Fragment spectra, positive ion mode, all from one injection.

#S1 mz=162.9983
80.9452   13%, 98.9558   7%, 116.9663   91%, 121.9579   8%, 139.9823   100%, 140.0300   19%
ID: Reads as inorganic or metal-containing ion. Estimated probability 0.80. Energy setting: 25.

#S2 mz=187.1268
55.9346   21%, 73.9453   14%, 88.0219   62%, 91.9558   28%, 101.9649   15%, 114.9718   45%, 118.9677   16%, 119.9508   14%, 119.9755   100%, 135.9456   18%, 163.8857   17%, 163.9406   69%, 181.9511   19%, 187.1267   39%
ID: Ion formula probably C9H19N2S+. The call may need more than this one scan. Some main peaks are unassigned, so the spectrum may be mixed. Energy setting: 20.

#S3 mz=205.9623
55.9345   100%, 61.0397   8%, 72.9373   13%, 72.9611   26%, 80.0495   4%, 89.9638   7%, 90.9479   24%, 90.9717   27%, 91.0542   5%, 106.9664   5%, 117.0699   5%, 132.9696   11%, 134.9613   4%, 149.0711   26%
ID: Reads as inorganic or metal-containing ion. Estimated probability 0.80. Energy setting: 50.

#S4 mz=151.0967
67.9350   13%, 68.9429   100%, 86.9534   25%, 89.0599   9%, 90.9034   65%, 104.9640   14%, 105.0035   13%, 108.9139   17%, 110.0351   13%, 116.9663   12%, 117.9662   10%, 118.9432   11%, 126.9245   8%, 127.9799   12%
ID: Ion C6H15O4+, likely [M+H]+ of C6H14O4; structure open. Some main peaks are unassigned, so the spectrum may be mixed. Energy setting: 40.

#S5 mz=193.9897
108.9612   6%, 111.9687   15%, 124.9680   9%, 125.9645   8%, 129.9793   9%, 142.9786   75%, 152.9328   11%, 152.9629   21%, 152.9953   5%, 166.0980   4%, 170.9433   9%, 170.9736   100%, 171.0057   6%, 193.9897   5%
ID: Reads as inorganic or metal-containing ion. Estimated probability 0.80. Energy setting: 20.

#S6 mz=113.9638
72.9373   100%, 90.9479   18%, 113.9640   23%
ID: Probably not a sample metabolite as such: iron adduct ion, FeC2H4NO+. Estimated probability 0.97. Energy setting: 20.

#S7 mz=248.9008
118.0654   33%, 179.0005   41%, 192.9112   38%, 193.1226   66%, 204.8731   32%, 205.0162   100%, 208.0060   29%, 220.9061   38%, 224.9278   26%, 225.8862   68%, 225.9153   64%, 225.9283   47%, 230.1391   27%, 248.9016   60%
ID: Neutral losses: CO to 220.9061. Energy setting: 20.

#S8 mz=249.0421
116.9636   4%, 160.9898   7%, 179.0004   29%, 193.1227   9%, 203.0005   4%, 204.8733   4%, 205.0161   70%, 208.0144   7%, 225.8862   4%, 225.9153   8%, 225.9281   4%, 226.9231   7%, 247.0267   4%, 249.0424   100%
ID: Probably not a sample metabolite as such: iron adduct ion, FeC8H17O5+. Estimated probability 0.78. Energy setting: 20.

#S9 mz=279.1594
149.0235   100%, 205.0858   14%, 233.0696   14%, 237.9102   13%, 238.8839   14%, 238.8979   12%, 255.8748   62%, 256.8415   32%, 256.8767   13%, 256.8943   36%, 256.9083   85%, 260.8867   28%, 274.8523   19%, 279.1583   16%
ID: Ion C16H23O4+, likely [M+H]+ of C16H22O4; structure open. Some main peaks are unassigned, so the spectrum may be mixed. Energy setting: 10.

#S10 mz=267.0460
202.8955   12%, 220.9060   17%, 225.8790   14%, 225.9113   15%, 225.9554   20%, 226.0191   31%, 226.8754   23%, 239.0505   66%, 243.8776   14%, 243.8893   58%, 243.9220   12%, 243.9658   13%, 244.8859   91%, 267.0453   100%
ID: Reads as inorganic or metal-containing ion. Estimated probability 0.80. Energy setting: 10.

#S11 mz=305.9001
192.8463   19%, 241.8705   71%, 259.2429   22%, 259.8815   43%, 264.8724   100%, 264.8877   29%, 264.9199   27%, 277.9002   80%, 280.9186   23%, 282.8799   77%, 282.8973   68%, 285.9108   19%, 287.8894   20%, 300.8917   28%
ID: Reads as inorganic or metal-containing ion. Estimated probability 0.65. Energy setting: 10.

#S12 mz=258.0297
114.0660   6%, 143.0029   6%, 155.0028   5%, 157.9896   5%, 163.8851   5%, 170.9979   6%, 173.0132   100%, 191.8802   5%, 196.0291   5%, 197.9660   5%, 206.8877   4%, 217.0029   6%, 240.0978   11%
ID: Probably not a sample metabolite as such: iron adduct ion, FeC8H14N2O4+. Estimated probability 0.74. Energy setting: 30.

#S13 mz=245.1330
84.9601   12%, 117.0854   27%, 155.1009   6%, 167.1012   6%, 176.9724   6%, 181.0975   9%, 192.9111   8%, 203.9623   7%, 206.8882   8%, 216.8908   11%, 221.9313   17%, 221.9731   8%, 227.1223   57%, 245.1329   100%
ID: Neutral losses: H2O to 227.1223. Energy setting: 30.

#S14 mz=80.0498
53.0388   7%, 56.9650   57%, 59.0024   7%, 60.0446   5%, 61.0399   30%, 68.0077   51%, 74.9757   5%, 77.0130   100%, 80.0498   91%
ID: Ion formula probably C5H6N+. A better scan would help confirm this. Some main peaks are unassigned, so the spectrum may be mixed. Energy setting: 15.

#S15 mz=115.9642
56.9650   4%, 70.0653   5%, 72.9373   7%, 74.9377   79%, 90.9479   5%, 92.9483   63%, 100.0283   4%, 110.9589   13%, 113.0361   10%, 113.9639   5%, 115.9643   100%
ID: Reads as inorganic or metal-containing ion. Estimated probability 0.80. Energy setting: 15.

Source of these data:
Source given for the study: Homo sapiens
Data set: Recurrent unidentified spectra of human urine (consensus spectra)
